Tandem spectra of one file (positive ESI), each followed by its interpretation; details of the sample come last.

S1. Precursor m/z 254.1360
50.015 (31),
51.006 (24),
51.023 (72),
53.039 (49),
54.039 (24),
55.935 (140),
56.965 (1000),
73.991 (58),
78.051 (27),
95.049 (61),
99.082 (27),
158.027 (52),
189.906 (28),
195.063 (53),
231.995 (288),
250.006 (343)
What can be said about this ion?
The ion is C11H21NNaO4+. Another ion of the same compound would help confirm this. Much of the strong signal is not assigned to this ion. Retention 4.0 min.

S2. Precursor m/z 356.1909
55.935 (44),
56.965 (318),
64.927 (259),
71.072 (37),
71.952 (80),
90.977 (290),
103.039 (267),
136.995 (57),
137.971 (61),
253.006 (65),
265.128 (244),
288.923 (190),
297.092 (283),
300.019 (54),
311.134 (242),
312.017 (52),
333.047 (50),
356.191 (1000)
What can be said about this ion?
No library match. Formula: undetermined. Precursor loses C2H7N to 311.134, C3H9NO2 to 265.128. Small ions: 103.039 C4H7O3+. Retention 4.8 min.

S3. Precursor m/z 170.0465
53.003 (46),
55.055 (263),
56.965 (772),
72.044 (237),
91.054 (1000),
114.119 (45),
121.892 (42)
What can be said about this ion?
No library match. Formula: undetermined. Small ions: 91.054 C7H7+, 72.044 C3H6NO+, 55.055 C4H7+. Possible markers: 91.054 (benzyl or tropylium). Retention 5.2 min.

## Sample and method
Organism or sample type: Homo sapiens
Instrument: Q Exactive
Material: plasma
Clinical group: first episode psychosis
Study: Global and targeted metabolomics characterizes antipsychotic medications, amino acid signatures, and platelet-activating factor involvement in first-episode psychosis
